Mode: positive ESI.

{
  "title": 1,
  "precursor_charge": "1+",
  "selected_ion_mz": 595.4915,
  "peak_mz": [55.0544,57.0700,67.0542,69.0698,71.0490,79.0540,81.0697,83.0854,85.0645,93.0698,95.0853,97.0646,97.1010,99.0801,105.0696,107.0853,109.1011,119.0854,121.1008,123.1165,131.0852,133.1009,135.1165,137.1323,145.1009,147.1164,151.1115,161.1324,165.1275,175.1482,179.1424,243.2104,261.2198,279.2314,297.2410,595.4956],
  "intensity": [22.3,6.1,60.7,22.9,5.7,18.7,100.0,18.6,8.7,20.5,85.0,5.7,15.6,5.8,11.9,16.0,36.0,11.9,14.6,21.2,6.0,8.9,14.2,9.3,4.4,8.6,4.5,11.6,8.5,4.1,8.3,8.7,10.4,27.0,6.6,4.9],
  "ion": ["C4H7+","C4H9+","C5H7+","C5H9+","C4H7O+","C6H7+","C6H9+","C6H11+","C5H9O+","C7H9+","C7H11+","C6H9O+","C7H13+","C6H11O+","C8H9+","C8H11+","C8H13+","C9H11+","C9H13+","C9H15+","C10H11+","C10H13+","C10H15+","C10H17+","C11H13+","C11H15+","C10H15O+","C12H17+","C11H17O+","C13H19+","C12H19O+","C18H27+","C18H29O+","C18H31O2+","C18H33O3+","C36H67O6+ precursor"]
}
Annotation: Best ion formula, uncertain: C36H67O6+. RT = 520 s

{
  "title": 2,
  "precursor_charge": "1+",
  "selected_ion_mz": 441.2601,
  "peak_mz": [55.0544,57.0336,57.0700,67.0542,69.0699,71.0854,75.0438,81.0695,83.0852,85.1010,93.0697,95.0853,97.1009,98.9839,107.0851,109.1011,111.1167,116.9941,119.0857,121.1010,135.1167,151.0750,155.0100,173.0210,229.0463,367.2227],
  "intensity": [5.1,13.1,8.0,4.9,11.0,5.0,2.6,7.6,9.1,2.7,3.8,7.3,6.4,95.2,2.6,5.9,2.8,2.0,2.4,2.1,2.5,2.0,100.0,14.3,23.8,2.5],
  "ion": ["C4H7+","C3H5O+","C4H9+","C5H7+","C5H9+","C5H11+","","C6H9+","C6H11+","","","C7H11+","C7H13+","H4O4P+","","C8H13+","","","","","","","C3H8O5P+","C3H10O6P+","C6H14O7P+",""]
}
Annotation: Tentatively the lipid LPG O-14:1 (C20H41O8P, [M+H]+). RT = 506 s

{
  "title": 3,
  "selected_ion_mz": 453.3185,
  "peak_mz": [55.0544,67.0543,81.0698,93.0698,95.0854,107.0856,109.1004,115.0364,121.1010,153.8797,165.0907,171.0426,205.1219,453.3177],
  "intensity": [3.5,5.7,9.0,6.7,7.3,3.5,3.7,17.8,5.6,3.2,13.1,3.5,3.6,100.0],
  "ion": ["C4H7+","C5H7+","C6H9+","C7H9+","C7H11+","C8H11+","C8H13+","C3H8NaO3+","C9H13+","","C10H13O2+","","C13H17O2+","C24H46NaO6+ precursor"]
}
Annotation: Tentatively Sorbitan stearate, CCCCCCCCCCCCCCCCCC(=O)OCC(O)C1OCC(O)C1O or a related isomer (C24H46O6, [M+Na]+). A better scan would help confirm this. RT = 500 s.
Possible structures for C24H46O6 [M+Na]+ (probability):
  50% Sorbitan stearate, CCCCCCCCCCCCCCCCCC(=O)OCC(O)C1OCC(O)C1O
  50% something else

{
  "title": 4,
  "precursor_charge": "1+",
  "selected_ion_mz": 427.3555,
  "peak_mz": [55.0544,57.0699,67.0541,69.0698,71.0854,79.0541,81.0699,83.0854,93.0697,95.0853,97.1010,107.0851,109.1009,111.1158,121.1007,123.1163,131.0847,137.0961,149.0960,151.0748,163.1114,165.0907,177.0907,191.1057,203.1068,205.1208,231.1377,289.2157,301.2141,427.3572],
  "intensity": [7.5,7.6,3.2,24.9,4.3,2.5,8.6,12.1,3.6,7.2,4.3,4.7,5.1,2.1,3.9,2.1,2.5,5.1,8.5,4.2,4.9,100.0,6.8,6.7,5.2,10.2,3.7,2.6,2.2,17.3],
  "ion": ["C4H7+","C4H9+","","C5H9+","C5H11+","","C6H9+","C6H11+","","C7H11+","C7H13+","C8H11+","C8H13+","","","","","C9H13O+","C10H13O+","C9H11O2+","C11H15O+","C10H13O2+","C11H13O2+","C12H15O2+","C13H15O2+","","","","","C29H47O2+ precursor"]
}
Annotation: Ion C29H47O2+, likely [M+H]+ of C29H46O2; structure open. RT = 524 s.
Possible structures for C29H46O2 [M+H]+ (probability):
  49% CC(C)=CCCC(C)=CCCC(C)CCCC1(C)CCc2c(C)c(O)c(C)c(C)c2O1
  51% something else

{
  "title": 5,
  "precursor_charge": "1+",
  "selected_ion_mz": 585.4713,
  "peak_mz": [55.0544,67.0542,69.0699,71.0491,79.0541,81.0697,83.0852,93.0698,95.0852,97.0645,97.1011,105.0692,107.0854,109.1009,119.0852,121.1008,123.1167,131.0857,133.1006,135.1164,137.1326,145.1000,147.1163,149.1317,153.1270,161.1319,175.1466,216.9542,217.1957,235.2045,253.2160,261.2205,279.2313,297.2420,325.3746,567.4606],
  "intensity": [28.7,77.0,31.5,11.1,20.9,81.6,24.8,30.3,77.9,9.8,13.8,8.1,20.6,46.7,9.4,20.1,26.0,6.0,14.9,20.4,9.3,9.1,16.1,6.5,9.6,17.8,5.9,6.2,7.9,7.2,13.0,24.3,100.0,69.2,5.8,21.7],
  "ion": ["C4H7+","C5H7+","C5H9+","C4H7O+","C6H7+","C6H9+","C6H11+","C7H9+","C7H11+","C6H9O+","C7H13+","C8H9+","C8H11+","C8H13+","C9H11+","C9H13+","C9H15+","C10H11+","C10H13+","C10H15+","C10H17+","C11H13+","C11H15+","C11H17+","C10H17O+","C12H17+","","","C16H25+","C16H27O+","C16H29O2+","C18H29O+","C18H31O2+","C18H33O3+","","C34H63O6+ (H2O lost)"]
}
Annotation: Best ion formula, uncertain: C34H65O7+. RT = 502 s

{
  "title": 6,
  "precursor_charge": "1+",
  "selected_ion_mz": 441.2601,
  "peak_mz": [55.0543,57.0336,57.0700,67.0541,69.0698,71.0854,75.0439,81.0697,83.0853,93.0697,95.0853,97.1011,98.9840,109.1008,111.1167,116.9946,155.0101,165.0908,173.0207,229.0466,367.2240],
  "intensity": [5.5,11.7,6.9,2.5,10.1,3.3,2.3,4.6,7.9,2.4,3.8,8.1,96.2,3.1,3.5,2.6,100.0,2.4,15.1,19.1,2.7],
  "ion": ["C4H7+","C3H5O+","C4H9+","","C5H9+","","","C6H9+","C6H11+","","","C7H13+","H4O4P+","","","","C3H8O5P+","","C3H10O6P+","C6H14O7P+",""]
}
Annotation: Tentatively the lipid LPG O-14:1 (C20H41O8P, [M+H]+). RT = 502 s

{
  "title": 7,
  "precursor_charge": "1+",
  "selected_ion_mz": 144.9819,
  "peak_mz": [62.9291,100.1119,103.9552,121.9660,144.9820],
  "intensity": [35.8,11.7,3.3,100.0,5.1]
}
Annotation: Likely inorganic or metal-containing ion. RT = 523 s

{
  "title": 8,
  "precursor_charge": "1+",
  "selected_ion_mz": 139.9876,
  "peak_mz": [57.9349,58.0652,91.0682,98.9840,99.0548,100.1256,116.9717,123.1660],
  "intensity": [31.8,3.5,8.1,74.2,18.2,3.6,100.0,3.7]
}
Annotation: Likely inorganic or metal-containing ion. A better scan would help confirm this. RT = 510 s

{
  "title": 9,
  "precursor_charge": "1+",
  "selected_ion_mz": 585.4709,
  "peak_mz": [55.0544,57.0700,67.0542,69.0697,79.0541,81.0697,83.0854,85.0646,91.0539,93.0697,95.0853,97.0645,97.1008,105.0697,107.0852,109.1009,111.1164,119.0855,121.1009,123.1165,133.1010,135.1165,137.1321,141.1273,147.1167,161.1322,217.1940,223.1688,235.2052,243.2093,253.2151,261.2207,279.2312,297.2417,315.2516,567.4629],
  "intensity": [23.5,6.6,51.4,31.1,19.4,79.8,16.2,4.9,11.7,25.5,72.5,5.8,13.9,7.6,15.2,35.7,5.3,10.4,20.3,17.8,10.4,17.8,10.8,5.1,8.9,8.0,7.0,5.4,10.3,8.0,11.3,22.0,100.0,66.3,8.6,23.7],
  "ion": ["C4H7+","C4H9+","C5H7+","C5H9+","C6H7+","C6H9+","C6H11+","C5H9O+","C7H7+","C7H9+","C7H11+","C6H9O+","C7H13+","C8H9+","C8H11+","C8H13+","C8H15+","C9H11+","C9H13+","C9H15+","C10H13+","C10H15+","C10H17+","C9H17O+","C11H15+","C12H17+","C16H25+","C14H23O2+","C16H27O+","C18H27+","C16H29O2+","C18H29O+","C18H31O2+","C18H33O3+","C18H35O4+","C34H63O6+ (H2O lost)"]
}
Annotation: Best ion formula, uncertain: C34H65O7+. RT = 506 s

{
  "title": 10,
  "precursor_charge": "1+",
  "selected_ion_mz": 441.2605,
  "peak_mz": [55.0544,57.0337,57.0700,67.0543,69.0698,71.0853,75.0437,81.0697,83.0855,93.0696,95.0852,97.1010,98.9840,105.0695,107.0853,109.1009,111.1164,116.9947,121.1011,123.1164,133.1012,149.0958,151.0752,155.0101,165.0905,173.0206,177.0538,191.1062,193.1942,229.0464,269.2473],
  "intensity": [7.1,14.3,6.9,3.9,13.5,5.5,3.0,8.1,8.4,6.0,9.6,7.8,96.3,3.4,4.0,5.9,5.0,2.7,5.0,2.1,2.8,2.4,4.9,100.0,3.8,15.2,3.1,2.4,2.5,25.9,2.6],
  "ion": ["C4H7+","C3H5O+","C4H9+","","C5H9+","C5H11+","","C6H9+","C6H11+","C7H9+","C7H11+","C7H13+","H4O4P+","","","C8H13+","C8H15+","","C9H13+","","","","C9H11O2+","C3H8O5P+","","C3H10O6P+","","","","C6H14O7P+",""]
}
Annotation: Tentatively the lipid LPG O-14:1 (C20H41O8P, [M+H]+). RT = 509 s

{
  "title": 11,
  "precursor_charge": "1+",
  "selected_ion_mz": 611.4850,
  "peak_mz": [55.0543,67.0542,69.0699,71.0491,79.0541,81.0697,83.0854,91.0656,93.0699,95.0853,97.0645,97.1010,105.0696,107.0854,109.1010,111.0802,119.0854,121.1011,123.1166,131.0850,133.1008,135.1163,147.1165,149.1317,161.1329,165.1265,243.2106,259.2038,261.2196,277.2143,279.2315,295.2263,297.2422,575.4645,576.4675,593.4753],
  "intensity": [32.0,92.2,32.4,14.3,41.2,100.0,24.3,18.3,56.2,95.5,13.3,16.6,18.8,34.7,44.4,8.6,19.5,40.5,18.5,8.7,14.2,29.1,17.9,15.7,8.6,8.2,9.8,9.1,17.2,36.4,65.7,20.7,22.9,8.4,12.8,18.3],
  "ion": ["C4H7+","C5H7+","C5H9+","C4H7O+","C6H7+","C6H9+","C6H11+","","C7H9+","C7H11+","C6H9O+","C7H13+","C8H9+","C8H11+","C8H13+","C7H11O+","C9H11+","C9H13+","C9H15+","C10H11+","C10H13+","C10H15+","C11H15+","C11H17+","C12H17+","C11H17O+","C18H27+","","","","C18H31O2+","C18H31O3+","C18H33O3+","C36H63O5+ (2 H2O lost)","","C36H65O6+ (H2O lost)"]
}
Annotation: Best ion formula, uncertain: C36H67O7+. RT = 522 s.
Possible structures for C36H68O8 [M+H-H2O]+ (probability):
  7% CCCCCC=CCC(O)C(O)CCCCCCCC(=O)OC(CCCCCCCC(=O)O)C(O)CCCCCCCCO (in silico)
  6% CCCCCC=CCC(O)C(O)CCCCCCCC(=O)OC(CCCCCCCC(=O)O)C(O)CC(O)CCCCCC (in silico)
  87% something else

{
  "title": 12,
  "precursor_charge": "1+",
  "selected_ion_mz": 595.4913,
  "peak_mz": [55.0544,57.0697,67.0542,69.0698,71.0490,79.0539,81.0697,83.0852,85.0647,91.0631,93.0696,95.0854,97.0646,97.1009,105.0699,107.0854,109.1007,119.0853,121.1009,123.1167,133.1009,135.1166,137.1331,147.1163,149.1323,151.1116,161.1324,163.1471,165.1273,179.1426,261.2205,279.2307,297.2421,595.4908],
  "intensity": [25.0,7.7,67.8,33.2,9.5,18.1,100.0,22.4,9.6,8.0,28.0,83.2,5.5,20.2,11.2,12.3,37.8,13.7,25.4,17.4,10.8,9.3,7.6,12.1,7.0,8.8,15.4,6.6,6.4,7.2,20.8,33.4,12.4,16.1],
  "ion": ["C4H7+","C4H9+","C5H7+","C5H9+","C4H7O+","C6H7+","C6H9+","C6H11+","C5H9O+","","C7H9+","C7H11+","C6H9O+","C7H13+","C8H9+","C8H11+","C8H13+","C9H11+","C9H13+","C9H15+","C10H13+","C10H15+","C10H17+","C11H15+","C11H17+","C10H15O+","C12H17+","C12H19+","C11H17O+","C12H19O+","C18H29O+","C18H31O2+","C18H33O3+","C36H67O6+ precursor"]
}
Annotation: Best ion formula, uncertain: C36H67O6+. RT = 524 s

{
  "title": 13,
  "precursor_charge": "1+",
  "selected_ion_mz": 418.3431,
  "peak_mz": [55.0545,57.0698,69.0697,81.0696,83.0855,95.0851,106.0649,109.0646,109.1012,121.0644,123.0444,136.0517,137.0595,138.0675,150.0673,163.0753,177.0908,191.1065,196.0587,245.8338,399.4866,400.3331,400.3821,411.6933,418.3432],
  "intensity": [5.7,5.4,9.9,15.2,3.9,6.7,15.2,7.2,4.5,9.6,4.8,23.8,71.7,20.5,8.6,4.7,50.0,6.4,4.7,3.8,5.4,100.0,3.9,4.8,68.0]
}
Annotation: Tentative formulas, best first: C25H44N3O2+ (91% of fragment height); C24H49ClNO2+ (91% of fragment height). Top candidate: [M+H]+ of C25H43N3O2. Under C25H44N3O2+: peaks explained: 400.3331 C25H42N3O+, 191.1065 C12H15O2+, 177.0908 C11H13O2+, 163.0753 C10H11O2+, 137.0595 C8H9O2+, 123.0444 C7H7O2+, 121.0644 C8H9O+, 109.1012 C8H13+, 109.0646 C7H9O+, 106.0649 C7H8N+, 95.0851 C7H11+, 81.0696 C6H9+, 69.0697 C5H9+, 57.0698 C4H9+, 55.0545 C4H7+. Neutral losses: H2O to 400.3331. RT = 526 s

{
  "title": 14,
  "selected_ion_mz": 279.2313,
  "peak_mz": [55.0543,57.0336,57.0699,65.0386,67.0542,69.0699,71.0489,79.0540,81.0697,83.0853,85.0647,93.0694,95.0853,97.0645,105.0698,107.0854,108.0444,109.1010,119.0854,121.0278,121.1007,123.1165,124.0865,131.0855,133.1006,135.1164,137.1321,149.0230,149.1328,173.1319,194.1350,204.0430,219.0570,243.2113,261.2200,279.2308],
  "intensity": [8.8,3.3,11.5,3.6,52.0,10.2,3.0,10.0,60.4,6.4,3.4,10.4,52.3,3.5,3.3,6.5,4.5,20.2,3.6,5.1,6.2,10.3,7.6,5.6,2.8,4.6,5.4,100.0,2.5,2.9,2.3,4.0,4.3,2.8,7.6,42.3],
  "ion": ["C4H7+","","C4H9+","","C5H7+","C5H9+","","C6H7+","C6H9+ (C12H22O2 lost)","C6H11+ (C12H20O2 lost)","","C7H9+ (C11H22O2 lost)","C7H11+ (C11H20O2 lost)","","","C8H11+ (C10H20O2 lost)","","C8H13+ (C10H18O2 lost)","","","C9H13+ (C9H18O2 lost)","C9H15+ (C9H16O2 lost)","","C10H11+ (C8H20O2 lost)","","C10H15+ (C8H16O2 lost)","C10H17+ (C8H14O2 lost)","","","","","","","","C18H29O+ (H2O lost)","C18H31O2+ precursor"]
}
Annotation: Composition C18H31O2+; not identified further. Likely class: Fatty Acyls. RT = 504 s

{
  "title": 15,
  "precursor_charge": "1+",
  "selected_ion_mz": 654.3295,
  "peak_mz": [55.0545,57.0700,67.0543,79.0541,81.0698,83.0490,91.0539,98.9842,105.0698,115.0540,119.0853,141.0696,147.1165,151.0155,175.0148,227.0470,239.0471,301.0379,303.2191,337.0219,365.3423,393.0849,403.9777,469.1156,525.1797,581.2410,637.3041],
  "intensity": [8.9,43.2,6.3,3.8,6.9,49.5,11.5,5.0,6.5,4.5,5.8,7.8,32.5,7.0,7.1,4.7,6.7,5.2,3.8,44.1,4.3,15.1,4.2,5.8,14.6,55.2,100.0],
  "ion": ["C4H7+","C4H9+","C5H7+","","C6H9+","C5H7O+","C7H7+","H4O4P+","C8H9+","C9H7+","C9H11+","C11H9+","C11H15+","C4H8O4P+","C6H8O4P+","C10H12O4P+","C11H12O4P+","C12H15O5P2+","","C11H15O8P2+","","C15H23O8P2+","","C21H27O8P2+ (C12H27N lost)","C25H35O8P2+ (C8H19N lost)","C29H43O8P2+ (C4H11N lost)","C33H51O8P2+ (NH3 lost)"]
}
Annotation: [M+NH4]+ of C33H50O8P2; best candidate, uncertain: CC(C)(C)c1ccc(OP2(=O)OCC3(CO2)COP(=O)(Oc2ccc(C(C)(C)C)cc2C(C)(C)C)OC3)c(C(C)(C)C)c1. RT = 511 s.
Possible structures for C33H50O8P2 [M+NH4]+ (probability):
  51% CC(C)(C)c1ccc(OP2(=O)OCC3(CO2)COP(=O)(Oc2ccc(C(C)(C)C)cc2C(C)(C)C)OC3)c(C(C)(C)C)c1
  49% something else

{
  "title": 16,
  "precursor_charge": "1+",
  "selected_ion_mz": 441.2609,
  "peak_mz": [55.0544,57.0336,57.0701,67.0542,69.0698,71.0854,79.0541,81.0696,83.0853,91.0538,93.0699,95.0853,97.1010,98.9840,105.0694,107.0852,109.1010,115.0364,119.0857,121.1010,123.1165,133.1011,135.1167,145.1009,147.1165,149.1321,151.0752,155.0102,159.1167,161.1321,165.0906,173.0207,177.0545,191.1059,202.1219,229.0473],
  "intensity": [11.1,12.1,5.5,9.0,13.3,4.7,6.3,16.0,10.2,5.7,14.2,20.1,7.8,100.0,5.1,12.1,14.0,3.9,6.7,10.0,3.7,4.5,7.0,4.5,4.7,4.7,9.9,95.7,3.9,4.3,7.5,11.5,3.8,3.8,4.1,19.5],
  "ion": ["C4H7+","C3H5O+","C4H9+","C5H7+","C5H9+","C5H11+","C6H7+","C6H9+","C6H11+","C7H7+","C7H9+","C7H11+","C7H13+","H4O4P+","C8H9+","C8H11+","C8H13+","","C9H11+","C9H13+","","C10H13+","C10H15+","C11H13+","C11H15+","C11H17+","C9H11O2+","C3H8O5P+","","C12H17+","C10H13O2+","C3H10O6P+","","","","C6H14O7P+"]
}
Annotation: Tentatively the lipid LPG O-14:1 (C20H41O8P, [M+H]+). RT = 514 s

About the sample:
Organism: Mus musculus
MS platform: Q Exactive
This injection: genotype: wild type; material: feces; extract: 70% methanol
Study: BAAT knockout mouse metabolome
Tags: Mouse, bile acid, BAAT
